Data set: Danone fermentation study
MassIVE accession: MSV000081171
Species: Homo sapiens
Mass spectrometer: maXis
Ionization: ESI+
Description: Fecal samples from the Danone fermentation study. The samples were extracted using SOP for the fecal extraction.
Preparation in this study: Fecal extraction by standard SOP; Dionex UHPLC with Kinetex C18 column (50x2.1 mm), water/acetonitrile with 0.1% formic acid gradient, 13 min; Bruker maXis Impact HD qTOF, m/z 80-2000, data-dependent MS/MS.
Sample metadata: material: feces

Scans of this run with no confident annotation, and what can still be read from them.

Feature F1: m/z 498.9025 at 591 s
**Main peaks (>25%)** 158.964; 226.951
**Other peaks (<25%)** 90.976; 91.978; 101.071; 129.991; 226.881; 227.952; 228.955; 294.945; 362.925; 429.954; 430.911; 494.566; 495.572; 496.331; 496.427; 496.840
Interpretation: Reads as inorganic or metal-containing ion. (p = 0.80)

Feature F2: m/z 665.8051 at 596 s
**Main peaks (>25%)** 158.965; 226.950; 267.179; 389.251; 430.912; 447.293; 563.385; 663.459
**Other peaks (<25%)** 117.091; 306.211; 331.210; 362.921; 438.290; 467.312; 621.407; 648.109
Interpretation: Reads as inorganic or metal-containing ion. A better scan would help confirm this. (p = 0.76)

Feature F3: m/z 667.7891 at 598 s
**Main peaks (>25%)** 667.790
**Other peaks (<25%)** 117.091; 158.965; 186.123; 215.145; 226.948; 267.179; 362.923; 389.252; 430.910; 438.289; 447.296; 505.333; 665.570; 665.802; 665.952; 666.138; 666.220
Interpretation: Reads as inorganic or metal-containing ion. A better scan would help confirm this. (p = 0.78)

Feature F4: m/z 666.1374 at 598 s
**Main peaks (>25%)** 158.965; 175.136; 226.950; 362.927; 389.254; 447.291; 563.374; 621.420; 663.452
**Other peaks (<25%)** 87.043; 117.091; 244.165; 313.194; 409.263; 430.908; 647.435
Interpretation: Reads as inorganic or metal-containing ion. A better scan would help confirm this. (p = 0.78)

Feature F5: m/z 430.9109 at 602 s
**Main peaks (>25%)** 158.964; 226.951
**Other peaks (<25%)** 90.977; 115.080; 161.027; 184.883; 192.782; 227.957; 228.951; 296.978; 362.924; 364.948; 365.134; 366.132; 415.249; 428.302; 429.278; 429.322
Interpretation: Reads as inorganic or metal-containing ion. (p = 0.80)

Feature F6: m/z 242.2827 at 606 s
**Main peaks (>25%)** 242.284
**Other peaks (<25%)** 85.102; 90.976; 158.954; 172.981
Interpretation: Tentative composition C16H36N+. A better scan would help confirm this.

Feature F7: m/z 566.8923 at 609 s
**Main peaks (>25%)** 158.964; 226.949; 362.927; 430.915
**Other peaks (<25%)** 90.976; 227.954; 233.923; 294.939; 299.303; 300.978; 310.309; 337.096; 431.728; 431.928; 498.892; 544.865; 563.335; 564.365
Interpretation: Reads as inorganic or metal-containing ion. (p = 0.80)

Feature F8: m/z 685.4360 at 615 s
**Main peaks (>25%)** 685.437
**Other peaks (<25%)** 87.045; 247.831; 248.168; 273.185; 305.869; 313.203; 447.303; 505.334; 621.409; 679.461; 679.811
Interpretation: Tentative composition C42H63NaO4P+. This ion alone may not settle the call.
